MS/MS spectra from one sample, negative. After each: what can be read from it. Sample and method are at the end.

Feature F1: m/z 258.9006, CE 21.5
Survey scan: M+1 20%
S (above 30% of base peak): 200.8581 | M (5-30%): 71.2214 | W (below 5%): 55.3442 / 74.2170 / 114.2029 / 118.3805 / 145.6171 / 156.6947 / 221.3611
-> Likely inorganic or metal-containing ion. This scan alone may not settle the call. RT 21.5 min.

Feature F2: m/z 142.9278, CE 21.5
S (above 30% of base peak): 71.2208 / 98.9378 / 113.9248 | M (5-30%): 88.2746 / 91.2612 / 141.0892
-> Likely inorganic or metal-containing ion. This scan alone may not settle the call. The spectrum may be mixed. RT 21.3 min.

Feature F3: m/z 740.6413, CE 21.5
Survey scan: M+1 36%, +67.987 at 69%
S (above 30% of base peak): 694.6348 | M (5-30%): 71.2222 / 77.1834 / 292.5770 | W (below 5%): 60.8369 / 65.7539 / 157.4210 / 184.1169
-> Mass differences fit CH2O2 to 694.6348. Ion formula C44H86NO7-; adduct and structure open. This scan alone may not settle the call. RT 21.3 min.

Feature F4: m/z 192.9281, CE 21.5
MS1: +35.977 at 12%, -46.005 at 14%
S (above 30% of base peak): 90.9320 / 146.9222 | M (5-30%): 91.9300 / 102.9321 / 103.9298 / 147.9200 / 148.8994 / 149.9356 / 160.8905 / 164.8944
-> Likely inorganic or metal-containing ion. RT 21.2 min.

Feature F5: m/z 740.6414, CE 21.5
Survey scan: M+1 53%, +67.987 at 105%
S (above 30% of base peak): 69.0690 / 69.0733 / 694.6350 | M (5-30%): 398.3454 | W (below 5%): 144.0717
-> Mass differences fit CH2O2 to 694.6350. Tentative composition C44H86NO7-. Some main peaks are unassigned, so the spectrum may be mixed. RT 21.5 min.

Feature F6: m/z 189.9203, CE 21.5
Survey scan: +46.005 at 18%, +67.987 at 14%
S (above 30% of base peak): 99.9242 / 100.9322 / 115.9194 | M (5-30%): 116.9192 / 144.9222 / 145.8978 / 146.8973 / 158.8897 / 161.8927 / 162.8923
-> Likely inorganic or metal-containing ion. RT 21.5 min.

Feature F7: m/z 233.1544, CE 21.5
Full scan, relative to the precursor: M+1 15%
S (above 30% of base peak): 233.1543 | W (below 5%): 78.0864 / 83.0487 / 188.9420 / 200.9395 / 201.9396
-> Likely inorganic or metal-containing ion. This scan alone may not settle the call. RT 21.5 min.

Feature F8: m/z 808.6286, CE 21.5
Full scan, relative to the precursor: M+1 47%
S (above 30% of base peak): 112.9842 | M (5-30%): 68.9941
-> Tentative composition C45H87NNaO9-. This ion alone may not settle the call. RT 21.3 min.

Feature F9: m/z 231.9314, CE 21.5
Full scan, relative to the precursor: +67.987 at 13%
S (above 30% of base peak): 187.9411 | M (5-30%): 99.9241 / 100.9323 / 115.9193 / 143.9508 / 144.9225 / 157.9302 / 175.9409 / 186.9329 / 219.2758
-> Likely inorganic or metal-containing ion. RT 21.5 min.

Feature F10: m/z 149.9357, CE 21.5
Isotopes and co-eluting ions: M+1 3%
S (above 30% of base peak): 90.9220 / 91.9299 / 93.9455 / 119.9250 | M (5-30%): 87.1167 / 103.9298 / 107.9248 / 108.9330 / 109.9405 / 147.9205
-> Likely inorganic or metal-containing ion. RT 21.3 min.

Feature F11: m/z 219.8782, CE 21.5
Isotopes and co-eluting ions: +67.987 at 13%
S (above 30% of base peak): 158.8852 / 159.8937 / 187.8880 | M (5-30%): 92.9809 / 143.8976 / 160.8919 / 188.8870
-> Likely inorganic or metal-containing ion. RT 21.2 min.

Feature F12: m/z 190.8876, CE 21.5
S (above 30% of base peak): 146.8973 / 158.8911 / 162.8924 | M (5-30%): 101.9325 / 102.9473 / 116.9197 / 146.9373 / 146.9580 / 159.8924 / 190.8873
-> Likely inorganic or metal-containing ion. The spectrum may be mixed. RT 21.2 min.

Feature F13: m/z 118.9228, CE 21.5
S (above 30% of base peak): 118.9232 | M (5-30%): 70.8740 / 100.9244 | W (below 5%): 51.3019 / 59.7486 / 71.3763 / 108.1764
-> Likely inorganic or metal-containing ion. This scan alone may not settle the call. The spectrum may be mixed. RT 21.5 min.

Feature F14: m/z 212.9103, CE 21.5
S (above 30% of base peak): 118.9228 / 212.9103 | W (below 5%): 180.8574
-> Likely inorganic or metal-containing ion. RT 21.5 min.

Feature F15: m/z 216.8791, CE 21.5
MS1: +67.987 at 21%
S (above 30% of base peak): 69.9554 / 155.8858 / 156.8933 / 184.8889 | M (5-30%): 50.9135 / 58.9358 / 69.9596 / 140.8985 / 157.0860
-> Likely inorganic or metal-containing ion. RT 21.3 min.

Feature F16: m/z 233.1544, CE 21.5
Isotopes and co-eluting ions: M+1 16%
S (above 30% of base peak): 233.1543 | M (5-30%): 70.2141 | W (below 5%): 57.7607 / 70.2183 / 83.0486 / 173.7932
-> Likely inorganic or metal-containing ion. This scan alone may not settle the call. RT 21.3 min.

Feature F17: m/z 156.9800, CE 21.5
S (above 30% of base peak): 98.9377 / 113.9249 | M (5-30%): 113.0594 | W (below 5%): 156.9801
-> Likely inorganic or metal-containing ion. RT 21.5 min.

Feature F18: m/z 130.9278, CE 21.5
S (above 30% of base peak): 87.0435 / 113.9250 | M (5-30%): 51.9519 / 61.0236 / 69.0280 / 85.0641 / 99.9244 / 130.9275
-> Likely inorganic or metal-containing ion. The spectrum may be mixed. RT 21.3 min.

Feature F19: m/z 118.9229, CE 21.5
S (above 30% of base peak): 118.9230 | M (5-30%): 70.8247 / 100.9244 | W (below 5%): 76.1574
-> Likely inorganic or metal-containing ion. This scan alone may not settle the call. The spectrum may be mixed. RT 21.2 min.

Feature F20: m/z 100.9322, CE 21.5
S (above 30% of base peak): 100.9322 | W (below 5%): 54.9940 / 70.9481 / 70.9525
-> Likely inorganic or metal-containing ion. RT 21.2 min.

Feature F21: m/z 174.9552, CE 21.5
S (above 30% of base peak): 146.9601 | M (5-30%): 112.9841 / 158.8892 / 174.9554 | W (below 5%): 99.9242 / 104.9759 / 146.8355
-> Likely inorganic or metal-containing ion. This scan alone may not settle the call. RT 21.2 min.

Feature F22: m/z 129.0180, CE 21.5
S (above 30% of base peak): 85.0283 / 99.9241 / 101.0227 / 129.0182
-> Likely inorganic or metal-containing ion. This scan alone may not settle the call. The spectrum may be mixed. RT 21.3 min.

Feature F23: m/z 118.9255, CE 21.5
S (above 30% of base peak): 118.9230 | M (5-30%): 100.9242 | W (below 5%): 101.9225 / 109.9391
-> Likely inorganic or metal-containing ion. This scan alone may not settle the call. The spectrum may be mixed. RT 21.5 min.

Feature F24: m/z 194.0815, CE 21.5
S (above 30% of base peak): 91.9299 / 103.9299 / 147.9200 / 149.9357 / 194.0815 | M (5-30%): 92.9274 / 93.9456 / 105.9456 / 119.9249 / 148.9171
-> Likely inorganic or metal-containing ion. The spectrum may be mixed. RT 21.3 min.

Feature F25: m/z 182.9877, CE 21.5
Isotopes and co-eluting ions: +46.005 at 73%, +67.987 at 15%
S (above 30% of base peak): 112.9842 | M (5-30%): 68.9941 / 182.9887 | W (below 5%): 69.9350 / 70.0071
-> Likely inorganic or metal-containing ion. This scan alone may not settle the call. RT 21.2 min.

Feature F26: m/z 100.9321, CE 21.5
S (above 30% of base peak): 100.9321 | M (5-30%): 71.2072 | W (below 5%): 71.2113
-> Likely inorganic or metal-containing ion. This scan alone may not settle the call. RT 21.4 min.

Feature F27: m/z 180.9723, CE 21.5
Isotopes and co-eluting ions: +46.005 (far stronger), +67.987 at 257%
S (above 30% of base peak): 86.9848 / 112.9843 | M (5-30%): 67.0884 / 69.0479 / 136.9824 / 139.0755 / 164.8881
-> Likely inorganic or metal-containing ion. RT 21.3 min.

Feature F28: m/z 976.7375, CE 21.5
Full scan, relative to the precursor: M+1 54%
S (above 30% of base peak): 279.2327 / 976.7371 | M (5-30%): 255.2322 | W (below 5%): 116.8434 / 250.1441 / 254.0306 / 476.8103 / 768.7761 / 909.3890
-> Likely formula C57H104NO9P ([M-H]-, ion C57H103NO9P-). RT 21.4 min.
Structure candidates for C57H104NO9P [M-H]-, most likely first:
  CCCCCC=CCC=CCCCCCCCC(=O)NCCOP(=O)(O)OCC(COC(=O)CCCCCCCCCCCCCCC)OC(=O)CCCCCCCC=CCC=CCCCCC 9%
  CCCCCC=CCC=CCCCCCCCC(=O)NCCOP(=O)(O)OCC(COC(=O)CCCCCCCC=CCC=CCCCCC)OC(=O)CCCCCCCCCCCCCCC 4%
  CCCCCC=CCC=CCCCCCCCC(=O)OCC(COP(=O)(O)OCCNC(=O)CCCCCCCCCCCCCCC)OC(=O)CCCCCCCC=CCC=CCCCCC 3%
  CCCCCC=CCC=CCCCCCCCC(=O)NCCOP(=O)(O)OCC(COC(=O)CCCCCCCCCCCCCCC)OC(=O)CCCCCCCC=CC=CCCCCCC 3%
  something else 81%

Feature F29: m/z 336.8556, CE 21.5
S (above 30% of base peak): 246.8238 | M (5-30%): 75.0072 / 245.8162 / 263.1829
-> Likely inorganic or metal-containing ion. RT 21.2 min.

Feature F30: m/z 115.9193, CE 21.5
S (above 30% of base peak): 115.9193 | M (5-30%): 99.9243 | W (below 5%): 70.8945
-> Likely inorganic or metal-containing ion. This scan alone may not settle the call. RT 21.4 min.

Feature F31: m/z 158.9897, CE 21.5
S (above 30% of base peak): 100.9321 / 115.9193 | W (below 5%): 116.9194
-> Likely inorganic or metal-containing ion. The spectrum may be mixed. RT 21.5 min.

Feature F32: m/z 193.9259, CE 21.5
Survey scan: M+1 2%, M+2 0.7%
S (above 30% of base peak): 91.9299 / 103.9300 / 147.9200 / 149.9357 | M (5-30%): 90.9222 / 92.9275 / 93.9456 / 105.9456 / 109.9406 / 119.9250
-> Likely inorganic or metal-containing ion. RT 21.2 min.

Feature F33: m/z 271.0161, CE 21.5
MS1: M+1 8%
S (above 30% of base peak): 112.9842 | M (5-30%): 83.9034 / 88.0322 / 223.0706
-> Likely inorganic or metal-containing ion. RT 21.3 min.

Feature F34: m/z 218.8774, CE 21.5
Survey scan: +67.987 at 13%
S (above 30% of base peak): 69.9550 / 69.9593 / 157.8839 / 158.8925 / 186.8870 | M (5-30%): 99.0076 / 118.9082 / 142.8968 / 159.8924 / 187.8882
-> Likely inorganic or metal-containing ion. RT 21.5 min.

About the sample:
Organism or sample type: Solanum lycopersicum
Instrument: Thermo Q Exactive Plus Orbitrap
Preparation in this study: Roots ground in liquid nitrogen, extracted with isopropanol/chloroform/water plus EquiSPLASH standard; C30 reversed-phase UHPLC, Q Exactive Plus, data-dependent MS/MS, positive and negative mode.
This injection: extract: isopropanol/chloroform/methanol lipid extraction; material: roots; method: C30 reversed phase, negative mode; strain: Moneymaker; treatment: hypoxia (48 h waterlogging)
Title: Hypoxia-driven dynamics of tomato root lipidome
